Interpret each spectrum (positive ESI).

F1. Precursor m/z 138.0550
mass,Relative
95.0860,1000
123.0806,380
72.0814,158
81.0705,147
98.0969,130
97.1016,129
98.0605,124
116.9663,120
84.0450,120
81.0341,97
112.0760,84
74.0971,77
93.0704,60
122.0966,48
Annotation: Best ion formula, uncertain: C7H8NO2+. May be an in-source fragment. Some main peaks are unassigned, so the spectrum may be mixed. tR 3.4 min.

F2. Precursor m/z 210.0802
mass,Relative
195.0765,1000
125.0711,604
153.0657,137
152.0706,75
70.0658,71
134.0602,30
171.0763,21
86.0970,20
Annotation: Unassigned. tR 2.8 min.

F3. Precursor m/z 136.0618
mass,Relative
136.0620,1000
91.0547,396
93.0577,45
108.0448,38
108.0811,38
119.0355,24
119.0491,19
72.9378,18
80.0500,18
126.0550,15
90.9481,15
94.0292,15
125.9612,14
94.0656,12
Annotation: Composition C5H6N5+; not identified further. tR 3.3 min.

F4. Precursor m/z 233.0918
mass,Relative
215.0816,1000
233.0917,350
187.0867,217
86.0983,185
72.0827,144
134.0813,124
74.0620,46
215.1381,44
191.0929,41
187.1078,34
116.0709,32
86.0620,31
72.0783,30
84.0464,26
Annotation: Likely formula C12H12N2O3 ([M+H]+, ion C12H13N2O3+). tR 2.8 min.
Peak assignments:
m/z 187.0867 C11H11N2O+ (loss of CH2O2)
m/z 215.0816 C12H11N2O2+ (loss of H2O)
m/z 233.0917 precursor

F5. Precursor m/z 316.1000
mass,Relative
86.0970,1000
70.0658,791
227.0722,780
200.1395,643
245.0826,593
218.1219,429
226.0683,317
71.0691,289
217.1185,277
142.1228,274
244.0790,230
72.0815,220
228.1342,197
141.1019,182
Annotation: [M+Na]+ of C11H19NO8; probably N-Acetylmuramic Acid, CC(=O)NC1C(O)OC(CO)C(O)C1OC(C)C(=O)O or a near isomer. tR 3.3 min.

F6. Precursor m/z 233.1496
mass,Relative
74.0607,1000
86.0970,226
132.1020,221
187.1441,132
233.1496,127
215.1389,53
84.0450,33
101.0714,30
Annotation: Likely formula C10H20N2O4 ([M+H]+, ion C10H21N2O4+). Likely class: Carboxylic acids and derivatives. tR 3.4 min.
Peak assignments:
m/z 74.0607 C3H8NO+ (loss of C7H13NO3)
m/z 86.0970 C5H12N+ (loss of C5H9NO4)
m/z 132.1020 C6H14NO2+ (loss of C4H7NO2)
m/z 187.1441 C9H19N2O2+ (loss of CH2O2)
m/z 215.1389 C10H19N2O3+ (loss of H2O)
m/z 233.1496 precursor
Candidates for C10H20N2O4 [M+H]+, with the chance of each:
Threonylleucine, CC(C)CC(NC(=O)C(N)C(C)O)C(=O)O (0.30)
Thr-Ile, CCC(C)C(NC(=O)C(N)C(C)O)C(=O)O (0.10)
other (0.60)

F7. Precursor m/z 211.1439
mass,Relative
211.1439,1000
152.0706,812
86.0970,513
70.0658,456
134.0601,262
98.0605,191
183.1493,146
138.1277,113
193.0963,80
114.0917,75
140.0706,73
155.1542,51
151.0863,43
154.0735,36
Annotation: [M+H]+ of C11H18N2O2; a weak lead is Cyclo(proline-leucine), CC(C)CC1NC(=O)C2CCCN2C1=O or something close to it. Likely class: Carboxylic acids and derivatives. tR 2.7 min.
Peak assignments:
m/z 70.0658 C4H8N+ (loss of C7H11NO2)
m/z 86.0970 C5H12N+ (loss of C6H7NO2)
m/z 98.0605 C5H8NO+ (loss of C6H11NO)
m/z 114.0917 C6H12NO+ (loss of C5H7NO)
m/z 134.0601 C8H8NO+ (loss of C3H11NO)
m/z 138.1277 C9H16N+ (loss of C2H3NO2)
m/z 140.0706 C7H10NO2+ (loss of C4H9N)
m/z 151.0863 C8H11N2O+ (loss of C3H8O)
m/z 152.0706 C8H10NO2+ (loss of C3H9N)
m/z 155.1542 C9H19N2+ (loss of C2O2)
m/z 183.1493 C10H19N2O+ (loss of CO)
m/z 211.1439 precursor
Candidates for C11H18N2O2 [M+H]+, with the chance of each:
Cyclo(proline-leucine), CC(C)CC1NC(=O)C2CCCN2C1=O (0.36)
other (0.64)

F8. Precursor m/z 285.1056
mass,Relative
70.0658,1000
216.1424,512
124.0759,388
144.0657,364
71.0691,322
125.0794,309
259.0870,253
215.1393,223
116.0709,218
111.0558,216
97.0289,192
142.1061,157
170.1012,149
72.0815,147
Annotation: Likely formula C10H18N2O6 ([M+Na]+, ion C10H18N2NaO6+). Likely class: Carboxylic acids and derivatives. A better scan would help confirm this. tR 3.0 min.
Peak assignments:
m/z 70.0658 C4H8N+
m/z 72.0815 C4H10N+
m/z 97.0289 C5H5O2+ (loss of C5H13N2NaO4)
m/z 111.0558 C5H7N2O+ (loss of C5H11NaO5)
m/z 116.0709 C5H10NO2+ (loss of C5H8NNaO4)
m/z 124.0759 C7H10NO+ (loss of C3H8NNaO5)
m/z 144.0657 C6H10NO3+ (loss of C4H8NNaO3)

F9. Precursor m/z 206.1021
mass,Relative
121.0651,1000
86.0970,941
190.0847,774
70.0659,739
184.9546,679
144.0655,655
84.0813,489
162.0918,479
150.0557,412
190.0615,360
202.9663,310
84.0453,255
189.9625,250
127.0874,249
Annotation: Best ion formula, uncertain: C8H16NO5+. Another ion of the same compound would help confirm this. tR 2.8 min.

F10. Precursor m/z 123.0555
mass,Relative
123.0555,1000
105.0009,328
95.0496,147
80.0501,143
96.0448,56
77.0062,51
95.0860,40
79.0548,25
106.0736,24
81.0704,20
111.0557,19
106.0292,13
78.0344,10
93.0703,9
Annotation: Best ion formula, uncertain: C6H7N2O+. Another ion of the same compound would help confirm this. tR 3.4 min.

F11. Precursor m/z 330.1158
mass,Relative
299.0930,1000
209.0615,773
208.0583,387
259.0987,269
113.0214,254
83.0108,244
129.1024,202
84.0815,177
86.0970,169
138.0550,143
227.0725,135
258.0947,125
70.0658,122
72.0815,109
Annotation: Likely formula C12H21NO8 ([M+Na]+, ion C12H21NNaO8+). tR 2.8 min.

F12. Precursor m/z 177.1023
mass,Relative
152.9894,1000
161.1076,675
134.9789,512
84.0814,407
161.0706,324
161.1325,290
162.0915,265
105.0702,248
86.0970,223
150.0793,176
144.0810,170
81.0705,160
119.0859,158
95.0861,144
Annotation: Best ion formula, uncertain: C10H13N2O+. A better scan would help confirm this. tR 3.4 min.

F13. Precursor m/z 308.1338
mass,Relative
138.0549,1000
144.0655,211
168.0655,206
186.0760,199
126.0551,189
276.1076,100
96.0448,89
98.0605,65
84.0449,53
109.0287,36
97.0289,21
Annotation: [M+H]+ of C12H21NO8; a weak lead is COC1OC(CO)C(O)C(OC(C)C(=O)O)C1NC(C)=O or something close to it. Likely class: Organooxygen compounds. tR 2.9 min.
Peak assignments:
m/z 84.0449 C4H6NO+
m/z 96.0448 C5H6NO+
m/z 98.0605 C5H8NO+
m/z 126.0551 C6H8NO2+ (loss of C6H14O6)
m/z 138.0549 C7H8NO2+ (loss of C5H14O6)
m/z 144.0655 C6H10NO3+ (loss of C6H12O5)
m/z 168.0655 C8H10NO3+ (loss of C4H12O5)
m/z 186.0760 C8H12NO4+ (loss of C4H10O4)
m/z 276.1076 C11H18NO7+ (loss of CH4O)
Candidates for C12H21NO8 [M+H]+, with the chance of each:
COC1OC(CO)C(O)C(OC(C)C(=O)O)C1NC(C)=O (0.37)
other (0.63)

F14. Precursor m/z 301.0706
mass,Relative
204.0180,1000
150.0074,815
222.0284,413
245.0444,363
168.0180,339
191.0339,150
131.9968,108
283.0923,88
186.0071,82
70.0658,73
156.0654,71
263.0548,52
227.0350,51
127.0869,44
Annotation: Reads as metal adduct ion. tR 2.9 min.

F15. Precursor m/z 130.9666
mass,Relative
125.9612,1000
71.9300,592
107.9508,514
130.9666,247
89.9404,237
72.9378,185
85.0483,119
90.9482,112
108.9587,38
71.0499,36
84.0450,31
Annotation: Reads as inorganic or metal-containing ion. tR 3.1 min.

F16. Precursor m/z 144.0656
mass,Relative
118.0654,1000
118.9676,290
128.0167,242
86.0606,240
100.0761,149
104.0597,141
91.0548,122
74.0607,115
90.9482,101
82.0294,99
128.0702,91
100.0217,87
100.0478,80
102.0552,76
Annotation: Composition C6H10NO3+; not identified further. A better scan would help confirm this. Some main peaks are unassigned, so the spectrum may be mixed. tR 2.9 min.

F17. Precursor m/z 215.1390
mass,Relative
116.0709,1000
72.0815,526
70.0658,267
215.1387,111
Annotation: [M+H]+ of C10H18N2O3; a weak lead is Valylproline, CC(C)C(N)C(=O)N1CCCC1C(=O)O or something close to it. Likely class: Carboxylic acids and derivatives. tR 3.0 min.
Peak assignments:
m/z 70.0658 C4H8N+ (loss of C6H11NO3)
m/z 72.0815 C4H10N+ (loss of C6H9NO3)
m/z 116.0709 C5H10NO2+ (loss of C5H9NO)
m/z 215.1387 precursor
Candidates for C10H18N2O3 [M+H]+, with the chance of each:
Valylproline, CC(C)C(N)C(=O)N1CCCC1C(=O)O (0.57)
other (0.43)

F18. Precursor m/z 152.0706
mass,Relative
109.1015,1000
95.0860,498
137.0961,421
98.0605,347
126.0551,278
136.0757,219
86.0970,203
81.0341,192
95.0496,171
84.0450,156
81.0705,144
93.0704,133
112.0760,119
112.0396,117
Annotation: Composition C8H10NO2+; not identified further. Some main peaks are unassigned, so the spectrum may be mixed. tR 3.1 min.

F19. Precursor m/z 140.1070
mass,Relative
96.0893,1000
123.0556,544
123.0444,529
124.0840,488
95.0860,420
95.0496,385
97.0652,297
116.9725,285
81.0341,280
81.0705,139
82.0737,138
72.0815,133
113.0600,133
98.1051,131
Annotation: Likely formula C8H13NO ([M+H]+, ion C8H14NO+). Some main peaks are unassigned, so the spectrum may be mixed. tR 3.1 min.

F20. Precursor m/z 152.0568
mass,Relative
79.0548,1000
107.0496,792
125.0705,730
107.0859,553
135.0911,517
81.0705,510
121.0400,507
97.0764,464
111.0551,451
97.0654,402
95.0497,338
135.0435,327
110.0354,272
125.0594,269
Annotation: Best ion formula, uncertain: C5H6N5O+. Some main peaks are unassigned, so the spectrum may be mixed. tR 3.2 min.

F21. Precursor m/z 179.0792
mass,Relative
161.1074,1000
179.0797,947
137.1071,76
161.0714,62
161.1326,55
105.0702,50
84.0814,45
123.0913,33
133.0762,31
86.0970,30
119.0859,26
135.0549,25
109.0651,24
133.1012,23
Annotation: Not annotated. tR 2.9 min.

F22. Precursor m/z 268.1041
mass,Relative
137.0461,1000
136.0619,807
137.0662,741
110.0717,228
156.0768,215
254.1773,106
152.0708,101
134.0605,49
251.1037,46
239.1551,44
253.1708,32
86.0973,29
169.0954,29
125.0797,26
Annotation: Likely formula C10H13N5O4 ([M+H]+, ion C10H14N5O4+). tR 3.5 min.
Peak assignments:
m/z 110.0717 C5H8N3+ (loss of C5H6N2O4)
m/z 134.0605 C8H8NO+ (loss of C2H6N4O3)
m/z 136.0619 C5H6N5+ (loss of C5H8O4)
m/z 137.0461 C5H5N4O+ (loss of C5H9NO3)
m/z 152.0708 C8H10NO2+ (loss of C2H4N4O2)
m/z 156.0768 C6H10N3O2+ (loss of C4H4N2O2)
Candidates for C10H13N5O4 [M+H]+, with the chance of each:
Adenosine, Nc1ncnc2c1ncn2C1OC(CO)C(O)C1O (0.07)
2-(hydroxymethyl)-5-(2-imino-1H-purin-9-yl)oxolane-3,4-diol, N=c1nc2c(c[nH]1)ncn2C1OC(CO)C(O)C1O (0.07)
Nc1nncc2c1ncn2C1OC(CO)C(O)C1O (0.04)
other (0.82)

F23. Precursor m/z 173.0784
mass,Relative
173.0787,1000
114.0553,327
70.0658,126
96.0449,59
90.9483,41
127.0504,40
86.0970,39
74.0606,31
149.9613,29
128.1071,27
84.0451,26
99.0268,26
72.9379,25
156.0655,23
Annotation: Fragments with one fitting formula: 127.0504 C5H7N2O2+, 114.0553 C5H8NO2+, 96.0449 C5H6NO+. tR 2.8 min.

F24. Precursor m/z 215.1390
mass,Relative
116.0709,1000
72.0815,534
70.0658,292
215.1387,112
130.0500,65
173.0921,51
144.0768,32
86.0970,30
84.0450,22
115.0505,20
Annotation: [M+H]+ of C10H18N2O3; a weak lead is Valylproline, CC(C)C(N)C(=O)N1CCCC1C(=O)O or something close to it. Likely class: Carboxylic acids and derivatives. tR 3.4 min.
Peak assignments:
m/z 70.0658 C4H8N+ (loss of C6H11NO3)
m/z 72.0815 C4H10N+ (loss of C6H9NO3)
m/z 116.0709 C5H10NO2+ (loss of C5H9NO)
m/z 130.0500 C5H8NO3+ (loss of C5H11N)
m/z 173.0921 C7H13N2O3+ (loss of C3H6)
m/z 215.1387 precursor
Candidates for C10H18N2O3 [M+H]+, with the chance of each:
Valylproline, CC(C)C(N)C(=O)N1CCCC1C(=O)O (0.57)
other (0.43)

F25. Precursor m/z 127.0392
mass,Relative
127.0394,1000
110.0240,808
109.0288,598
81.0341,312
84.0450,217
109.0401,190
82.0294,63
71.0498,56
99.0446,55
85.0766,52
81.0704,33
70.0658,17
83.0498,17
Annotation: Composition C6H7O3+; not identified further. tR 3.0 min.

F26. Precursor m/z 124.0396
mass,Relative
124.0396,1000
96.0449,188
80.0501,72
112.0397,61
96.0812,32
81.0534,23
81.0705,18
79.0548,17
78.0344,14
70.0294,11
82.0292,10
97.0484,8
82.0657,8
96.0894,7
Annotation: Likely formula C6H5NO2 ([M+H]+, ion C6H6NO2+). tR 3.0 min.
Peak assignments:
m/z 70.0294 C3H4NO+ (loss of C3H2O)
m/z 78.0344 C5H4N+ (loss of CH2O2)
m/z 80.0501 C5H6N+ (loss of CO2)
m/z 82.0292 C4H4NO+ (loss of C2H2O)
m/z 96.0449 C5H6NO+ (loss of CO)
m/z 124.0396 precursor

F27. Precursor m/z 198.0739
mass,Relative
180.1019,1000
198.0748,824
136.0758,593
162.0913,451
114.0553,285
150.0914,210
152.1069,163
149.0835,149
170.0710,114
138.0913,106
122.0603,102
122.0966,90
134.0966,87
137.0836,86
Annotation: Best ion formula, uncertain: C7H13NNaO4+. The call may need more than this one scan. Some main peaks are unassigned, so the spectrum may be mixed. tR 2.7 min.

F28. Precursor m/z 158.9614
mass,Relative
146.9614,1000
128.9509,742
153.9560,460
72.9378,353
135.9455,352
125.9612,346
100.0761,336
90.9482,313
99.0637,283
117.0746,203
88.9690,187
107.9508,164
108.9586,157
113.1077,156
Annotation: Reads as inorganic or metal-containing ion. tR 3.0 min.

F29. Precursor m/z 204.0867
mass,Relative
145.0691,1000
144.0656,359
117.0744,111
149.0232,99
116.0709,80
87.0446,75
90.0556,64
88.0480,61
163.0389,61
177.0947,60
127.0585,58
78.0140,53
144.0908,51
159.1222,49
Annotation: Likely formula C8H13NO5 ([M+H]+, ion C8H14NO5+). Some main peaks are unassigned, so the spectrum may be mixed. tR 3.1 min.

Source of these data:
Acquired on: Q Exactive
Sample metadata: medium: modified MYM agar; extract: ethyl acetate; run type: medium control
Project: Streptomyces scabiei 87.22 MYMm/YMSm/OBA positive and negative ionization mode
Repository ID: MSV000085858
